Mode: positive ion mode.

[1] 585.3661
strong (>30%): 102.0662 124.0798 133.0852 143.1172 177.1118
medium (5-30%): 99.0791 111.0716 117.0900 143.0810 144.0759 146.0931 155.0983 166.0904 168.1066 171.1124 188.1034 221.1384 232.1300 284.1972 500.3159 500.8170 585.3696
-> Small ions: 143.1172 C7H15N2O+, 133.0852 C6H13O3+, 117.0900 C6H13O2+. Retention 510 s.

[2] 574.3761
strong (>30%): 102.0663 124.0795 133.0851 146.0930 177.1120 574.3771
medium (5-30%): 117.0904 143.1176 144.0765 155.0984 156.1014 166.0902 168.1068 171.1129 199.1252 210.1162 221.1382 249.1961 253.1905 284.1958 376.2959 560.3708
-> Small ions: 133.0851 C6H13O3+, 117.0904 C6H13O2+. Retention 511 s.

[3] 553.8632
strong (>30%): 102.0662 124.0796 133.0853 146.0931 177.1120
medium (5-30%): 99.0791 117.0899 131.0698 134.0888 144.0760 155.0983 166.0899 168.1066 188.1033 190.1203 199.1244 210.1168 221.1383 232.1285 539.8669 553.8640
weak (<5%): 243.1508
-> Small ions: 133.0853 C6H13O3+, 131.0698 C6H11O3+. Retention 512 s.

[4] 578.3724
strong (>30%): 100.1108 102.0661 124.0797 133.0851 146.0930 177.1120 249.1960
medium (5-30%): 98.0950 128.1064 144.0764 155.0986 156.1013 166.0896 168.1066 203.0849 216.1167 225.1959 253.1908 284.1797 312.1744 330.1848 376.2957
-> Small ions: 156.1013 C8H14NO2+, 133.0851 C6H13O3+, 128.1064 C7H14NO+, 100.1108 C6H14N+, 98.0950 C6H12N+. Retention 513 s.

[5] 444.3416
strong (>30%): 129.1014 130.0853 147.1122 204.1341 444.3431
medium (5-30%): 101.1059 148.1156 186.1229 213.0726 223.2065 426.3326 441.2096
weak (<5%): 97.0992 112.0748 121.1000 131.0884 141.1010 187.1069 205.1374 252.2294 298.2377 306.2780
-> Tentative formulas, best first: C23H46N3O5+ (76% of fragment height). Top candidate: [M+H]+ of C23H45N3O5. If C23H46N3O5+: main product ions: 187.1069 C8H15N2O3+, 186.1229 C8H16N3O2+, 147.1122 C6H15N2O2+, 130.0853 C6H12NO2+, 101.1059 C5H13N2+. Retention 513 s.

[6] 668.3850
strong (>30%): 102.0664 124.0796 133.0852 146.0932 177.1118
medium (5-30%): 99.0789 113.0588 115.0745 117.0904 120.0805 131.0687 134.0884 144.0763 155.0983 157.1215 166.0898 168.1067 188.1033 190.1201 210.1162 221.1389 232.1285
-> Small ions: 157.1215 C9H17O2+, 133.0852 C6H13O3+, 120.0805 C8H10N+, 117.0904 C6H13O2+, 115.0745 C6H11O2+, 113.0588 C6H9O2+. Retention 515 s.

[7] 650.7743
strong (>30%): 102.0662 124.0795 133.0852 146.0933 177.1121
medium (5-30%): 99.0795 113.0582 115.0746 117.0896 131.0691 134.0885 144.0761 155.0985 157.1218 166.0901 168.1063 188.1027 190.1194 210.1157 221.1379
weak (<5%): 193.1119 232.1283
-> Small ions: 157.1218 C9H17O2+, 133.0852 C6H13O3+, 131.0691 C6H11O3+, 115.0746 C6H11O2+. Retention 515 s.

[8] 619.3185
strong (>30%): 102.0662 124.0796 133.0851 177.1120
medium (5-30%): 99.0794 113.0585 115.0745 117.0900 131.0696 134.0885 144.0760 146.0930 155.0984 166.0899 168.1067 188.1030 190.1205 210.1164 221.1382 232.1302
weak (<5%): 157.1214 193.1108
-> Small ions: 133.0851 C6H13O3+, 131.0696 C6H11O3+, 115.0745 C6H11O2+. Retention 516 s.

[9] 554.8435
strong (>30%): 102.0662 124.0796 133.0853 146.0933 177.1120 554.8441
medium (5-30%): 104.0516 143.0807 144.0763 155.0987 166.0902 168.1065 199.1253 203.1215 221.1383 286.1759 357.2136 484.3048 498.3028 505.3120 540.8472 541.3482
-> Small ions: 133.0853 C6H13O3+. Retention 517 s.

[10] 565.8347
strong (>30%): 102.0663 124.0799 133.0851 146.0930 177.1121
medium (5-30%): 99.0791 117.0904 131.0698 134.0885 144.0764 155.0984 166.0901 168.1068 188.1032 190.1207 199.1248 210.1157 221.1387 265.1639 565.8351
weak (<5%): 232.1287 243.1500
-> Small ions: 133.0851 C6H13O3+, 131.0698 C6H11O3+, 117.0904 C6H13O2+. Retention 518 s.

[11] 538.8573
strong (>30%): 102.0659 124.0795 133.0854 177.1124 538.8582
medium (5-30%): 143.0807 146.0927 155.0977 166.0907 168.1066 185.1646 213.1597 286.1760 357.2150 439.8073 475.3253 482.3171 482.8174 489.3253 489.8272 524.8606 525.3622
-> Small ions: 133.0854 C6H13O3+. Retention 522 s.

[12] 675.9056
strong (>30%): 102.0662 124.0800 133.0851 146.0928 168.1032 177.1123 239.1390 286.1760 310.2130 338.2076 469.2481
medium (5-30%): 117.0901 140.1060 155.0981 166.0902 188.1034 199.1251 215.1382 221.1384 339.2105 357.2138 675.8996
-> Small ions: 140.1060 C8H14NO+, 133.0851 C6H13O3+, 117.0901 C6H13O2+. Retention 523 s.

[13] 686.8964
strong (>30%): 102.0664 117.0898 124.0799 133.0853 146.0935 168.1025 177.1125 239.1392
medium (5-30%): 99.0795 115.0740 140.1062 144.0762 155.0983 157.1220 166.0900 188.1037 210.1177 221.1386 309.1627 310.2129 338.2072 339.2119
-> Small ions: 140.1062 C8H14NO+, 133.0853 C6H13O3+. Retention 524 s.

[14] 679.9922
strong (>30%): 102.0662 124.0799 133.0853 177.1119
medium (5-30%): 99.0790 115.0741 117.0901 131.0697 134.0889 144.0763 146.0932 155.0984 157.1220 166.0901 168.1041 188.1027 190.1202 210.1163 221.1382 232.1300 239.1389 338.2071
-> Small ions: 133.0853 C6H13O3+, 131.0697 C6H11O3+, 117.0901 C6H13O2+. Retention 528 s.

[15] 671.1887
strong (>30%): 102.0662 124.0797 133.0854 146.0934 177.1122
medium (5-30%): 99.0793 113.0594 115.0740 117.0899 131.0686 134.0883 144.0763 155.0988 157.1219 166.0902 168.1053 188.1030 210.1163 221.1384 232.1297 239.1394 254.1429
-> Small ions: 133.0854 C6H13O3+, 113.0594 C6H9O2+. Retention 529 s.

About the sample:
Sample origin: Photorhabdus or Xenorhabdus
Acquired on: impact
Preparation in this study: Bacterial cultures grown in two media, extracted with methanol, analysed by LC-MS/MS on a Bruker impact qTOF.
Extract: methanol
Method: Bruker impact qTOF LC-MS/MS
Material: bacterial culture extract
Study: PhotoXeno Thai screen
Tags: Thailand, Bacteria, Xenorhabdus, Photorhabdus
